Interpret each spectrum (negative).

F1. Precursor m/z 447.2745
- high (over 30%): 281.1911 [C20H25O- (C6H14O5 lost)] 313.2174 [C21H29O2- (C5H10O4 lost)] 375.2178 [C22H31O5- (C4H8O lost)] 447.2760 [precursor]
- mid (5 to 30%): 208.0741 [C11H12O4-•] 265.1596 297.1861 [C20H25O2- (C6H14O4 lost)] 343.1915 [C21H27O4- (C5H12O2 lost)] 345.2069 [C21H29O4- (C5H10O2 lost)] 361.2018 [C21H29O5- (C5H10O lost)]
-> Ion formula probably C26H39O6-. This scan alone may not settle the call.
Structure candidates for C26H40O6 [M-H]-, most likely first: COC(=O)C1=C(C)C(C)(CC=C(C)CCC=C(C)CCC(O)C(C)(C)O)C(=O)C(C)=C1O 0.32; COC(=O)C1=C(C)C(C)(CC=C(C)CCC2C(C)(O)CCC(O)C2(C)C)C(=O)C(C)=C1O 0.04; none of these 0.64

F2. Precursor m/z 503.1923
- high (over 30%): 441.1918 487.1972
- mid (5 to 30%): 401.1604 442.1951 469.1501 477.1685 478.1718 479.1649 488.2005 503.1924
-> Ion formula probably C26H31O10-.

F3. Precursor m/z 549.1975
- high (over 30%): 487.1971 [C26H31O9- (CH2O3 lost)] 488.2003 549.1975 [precursor]
- mid (5 to 30%): 401.1603 [C22H25O7- (C5H8O5 lost)] 489.2034
- low (up to 5%): 402.1635 489.1763 539.1689
-> Ion formula probably C27H33O12-.

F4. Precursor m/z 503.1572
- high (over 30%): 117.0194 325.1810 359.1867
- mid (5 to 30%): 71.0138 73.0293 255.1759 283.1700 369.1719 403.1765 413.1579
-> Fragments with one fitting formula: 117.0194 C4H5O4-, 73.0293 C3H5O2-, 71.0138 C3H3O2-. Formula candidates: C25H27O11- (93% of fragment height). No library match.

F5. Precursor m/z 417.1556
- high (over 30%): 417.1560 [precursor]
- mid (5 to 30%): 68.9980 [C3HO2-] 117.0195 [C4H5O4-]
- low (up to 5%): 329.1770 [C20H25O4- (C2O4 lost)]
-> Ion formula probably C22H25O8-.

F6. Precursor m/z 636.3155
- high (over 30%): 636.3158 [precursor]
- mid (5 to 30%): 78.9590 [O3P-] 125.0973 [C8H13O-] 165.1286 [C11H17O-] 168.0433 [C4H11NO4P-] 183.1391 [C11H19O2-] 187.0978 [C9H15O4-] 227.1292 [C12H19O4-] 394.1635 [C16H29NO8P-] 577.2415 [C26H42O12P- (C3H9N lost)]
-> Ion formula probably C29H51NO12P-.

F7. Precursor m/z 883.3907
- high (over 30%): 441.1922 [C25H29O7-]
- mid (5 to 30%): 195.0665 [C10H11O4-] 213.0923 [C14H13O2-] 285.1126 [C17H17O4-]
-> Ion formula probably C50H59O14-.

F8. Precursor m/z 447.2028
- high (over 30%): 447.2001 [precursor]
- mid (5 to 30%): 107.0503 [C7H7O-] 183.0664 [C9H11O4-] 357.1350 [C20H21O6- (C4H10O2 lost)] 415.1762 [C23H27O7- (CH4O lost)]
-> Likely formula C24H32O8 ([M-H]-, ion C24H31O8-).

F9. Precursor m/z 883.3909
- high (over 30%): 441.1921 [C25H29O7-]
- mid (5 to 30%): 195.0665 [C10H11O4-] 213.0923 [C14H13O2-]
- low (up to 5%): 285.1135 [C17H17O4-] 379.1916
-> Ion formula probably C50H59O14-.

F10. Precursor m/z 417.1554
- high (over 30%): 417.1557 [precursor]
- mid (5 to 30%): 68.9980 [C3HO2-] 341.1394 [C20H21O5- (C2H4O3 lost)]
-> Likely formula C22H26O8 ([M-H]-, ion C22H25O8-). This scan alone may not settle the call.

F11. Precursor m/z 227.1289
- high (over 30%): 183.1392 [C11H19O2- (CO2 lost)]
- mid (5 to 30%): 165.1286 [C11H17O- (CH2O3 lost)] 227.1290 [precursor]
-> A weak lead: FA 12:2;O2, C12H20O4, [M-H]-.

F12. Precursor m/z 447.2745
- high (over 30%): 447.2757 [precursor]
- mid (5 to 30%): 177.0554 [C10H9O3-] 208.0736 [C11H12O4-•]
- low (up to 5%): 164.0477 [C9H8O3-•] 176.0477 [C10H8O3-•] 208.0383 [C10H8O5-•]
-> [M-H]- of C26H40O6; best candidate, uncertain: COC(=O)C1=C(C)C(C)(CC=C(C)CCC=C(C)CCC(O)C(C)(C)O)C(=O)C(C)=C1O.
Structure candidates for C26H40O6 [M-H]-, most likely first: COC(=O)C1=C(C)C(C)(CC=C(C)CCC=C(C)CCC(O)C(C)(C)O)C(=O)C(C)=C1O 0.51; COC(=O)C1=C(C)C(C)(CC=C(C)CCC2C(C)(O)CCC(O)C2(C)C)C(=O)C(C)=C1O 0.07; none of these 0.42

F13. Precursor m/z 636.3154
- high (over 30%): 636.3159 [precursor]
- mid (5 to 30%): 78.9590 [O3P-] 125.0973 [C8H13O-] 165.1286 [C11H17O-] 168.0432 [C4H11NO4P-] 183.1391 [C11H19O2-] 187.0977 [C9H15O4-] 227.1292 [C12H19O4-] 394.1636 [C16H29NO8P-] 577.2421 [C26H42O12P- (C3H9N lost)]
-> Ion formula probably C29H51NO12P-.

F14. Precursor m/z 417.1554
- high (over 30%): 417.1555 [precursor]
- mid (5 to 30%): 68.9980 [C3HO2-] 117.0195 [C4H5O4-] 329.1765 [C20H25O4- (C2O4 lost)]
- low (up to 5%): 273.1500 [C17H21O3- (C5H4O5 lost)]
-> Likely formula C22H26O8 ([M-H]-, ion C22H25O8-).

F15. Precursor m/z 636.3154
- high (over 30%): 78.9589 [O3P-] 125.0970 [C8H13O-] 636.3157 [precursor]
- mid (5 to 30%): 97.0657 [C6H9O-] 165.1282 [C11H17O-] 183.1387 [C11H19O2-] 187.0973 [C9H15O4-] 227.1285 [C12H19O4-] 394.1632 [C16H29NO8P-] 577.2422 [C26H42O12P- (C3H9N lost)]
-> Ion formula probably C29H51NO12P-.

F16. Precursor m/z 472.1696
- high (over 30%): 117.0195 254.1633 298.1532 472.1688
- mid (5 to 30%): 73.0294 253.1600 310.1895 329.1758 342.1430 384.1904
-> Composition C25H27O9-; not identified further. What was isolated is the M+1 isotope of that ion.

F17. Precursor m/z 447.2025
- high (over 30%): 447.2007 [precursor]
- mid (5 to 30%): 107.0503 [C7H7O-] 183.0665 [C9H11O4-] 357.1344 [C20H21O6- (C4H10O2 lost)] 415.1762 [C23H27O7- (CH4O lost)]
-> Likely formula C24H32O8 ([M-H]-, ion C24H31O8-).

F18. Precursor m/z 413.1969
- high (over 30%): 413.1974 [precursor]
- mid (5 to 30%): 369.2103
- low (up to 5%): 87.0086 [C3H3O3-] 113.0246 [C5H5O3-] 123.0452 [C7H7O2-] 351.1977 [C23H27O3- (CH2O3 lost)] 353.1761 [C22H25O4- (C2H4O2 lost)] 369.1695 371.1867 [C22H27O5- (C2H2O lost)] 395.1871 [C24H27O5- (H2O lost)]
-> Composition C24H29O6-; not identified further.

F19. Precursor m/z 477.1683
- high (over 30%): 441.1919 [C25H29O7- (HCl lost)]
- mid (5 to 30%): 413.1969 [C24H29O6- (CHClO lost)] 442.1951 477.1683 [precursor]
- low (up to 5%): 414.2002 443.1977 447.2021
-> Ion formula probably C25H30ClO7-.

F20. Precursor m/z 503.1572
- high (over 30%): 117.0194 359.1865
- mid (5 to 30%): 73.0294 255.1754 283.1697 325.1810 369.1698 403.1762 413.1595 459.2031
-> Fragments with one fitting formula: 117.0194 C4H5O4-, 73.0294 C3H5O2-. Formula: undetermined. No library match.

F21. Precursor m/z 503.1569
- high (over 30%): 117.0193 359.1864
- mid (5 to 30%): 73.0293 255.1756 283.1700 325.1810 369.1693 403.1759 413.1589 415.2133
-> Fragments with one fitting formula: 117.0193 C4H5O4-, 73.0293 C3H5O2-. Formula: undetermined. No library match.

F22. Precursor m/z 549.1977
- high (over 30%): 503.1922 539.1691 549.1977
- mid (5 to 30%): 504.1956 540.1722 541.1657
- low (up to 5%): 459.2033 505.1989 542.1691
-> Composition C27H33O12-; not identified further. This scan alone may not settle the call.

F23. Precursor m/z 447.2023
- high (over 30%): 281.1911 [C20H25O- (C4H6O7 lost)] 447.2029 [precursor]
- mid (5 to 30%): 313.2174 [C21H29O2- (C3H2O6 lost)] 375.2178 [C22H31O5- (C2O3 lost)]
-> Likely formula C24H32O8 ([M-H]-, ion C24H31O8-).

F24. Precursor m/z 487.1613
- high (over 30%): 117.0195 [C4H5O4-] 487.1601 [precursor]
- mid (5 to 30%): 73.0293 [C3H5O2-] 299.1654 [C19H23O3- (C6H4O7 lost)] 343.1557 [C20H23O5- (C5H4O5 lost)] 443.1712 [C24H27O8- (CO2 lost)]
- low (up to 5%): 255.1755 [C18H23O-] 441.1921
-> Likely formula C25H28O10 ([M-H]-, ion C25H27O10-).

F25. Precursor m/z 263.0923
- high (over 30%): 151.0401 [C8H7O3- (C6H8O2 lost)] 195.0300 [C9H7O5- (C5H8 lost)] 263.0935 [precursor]
- mid (5 to 30%): 195.0649
-> Likely formula C14H16O5 ([M-H]-, ion C14H15O5-).

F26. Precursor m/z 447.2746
- high (over 30%): 447.2757 [precursor]
- mid (5 to 30%): 177.0557 [C10H9O3-] 208.0740 [C11H12O4-•]
- low (up to 5%): 133.0660 [C9H9O-] 136.0530 [C8H8O2-•] 164.0480 [C9H8O3-•] 176.0482 [C10H8O3-•] 208.0386 [C10H8O5-•]
-> [M-H]- of C26H40O6; best candidate, uncertain: COC(=O)C1=C(C)C(C)(CC=C(C)CCC=C(C)CCC(O)C(C)(C)O)C(=O)C(C)=C1O.
Structure candidates for C26H40O6 [M-H]-, most likely first: COC(=O)C1=C(C)C(C)(CC=C(C)CCC=C(C)CCC(O)C(C)(C)O)C(=O)C(C)=C1O 0.51; COC(=O)C1=C(C)C(C)(CC=C(C)CCC2C(C)(O)CCC(O)C2(C)C)C(=O)C(C)=C1O 0.07; none of these 0.42

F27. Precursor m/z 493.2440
- high (over 30%): 493.2457 [precursor]
- mid (5 to 30%): 73.0292 [C3H5O2-] 329.1755 [C20H25O4- (C6H12O5 lost)]
- low (up to 5%): 123.0452 [C7H7O2-]
-> Ion formula probably C26H37O9-.

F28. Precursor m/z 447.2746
- high (over 30%): 447.2758 [precursor]
- mid (5 to 30%): 208.0742 [C11H12O4-•]
- low (up to 5%): 136.0529 [C8H8O2-•] 164.0481 [C9H8O3-•] 176.0480 [C10H8O3-•] 177.0561 [C10H9O3-] 208.0396
-> [M-H]- of C26H40O6; best candidate, uncertain: COC(=O)C1=C(C)C(C)(CC=C(C)CCC=C(C)CCC(O)C(C)(C)O)C(=O)C(C)=C1O.
Structure candidates for C26H40O6 [M-H]-, most likely first: COC(=O)C1=C(C)C(C)(CC=C(C)CCC=C(C)CCC(O)C(C)(C)O)C(=O)C(C)=C1O 0.52; COC(=O)C1=C(C)C(C)(CC=C(C)CCC2C(C)(O)CCC(O)C2(C)C)C(=O)C(C)=C1O 0.07; none of these 0.41

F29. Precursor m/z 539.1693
- high (over 30%): 539.1695 [precursor]
- mid (5 to 30%): 117.0194 [C4H5O4-] 359.1870 [C21H27O5- (C5H5ClO5 lost)] 471.1666 [C25H27O9- (CH5ClO lost)] 503.1942
-> Ion formula probably C26H32ClO10-.

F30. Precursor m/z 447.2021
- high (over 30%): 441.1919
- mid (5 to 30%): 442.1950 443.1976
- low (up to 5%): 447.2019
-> Ion formula probably C24H31O8-. Some main peaks are unassigned, so the spectrum may be mixed.
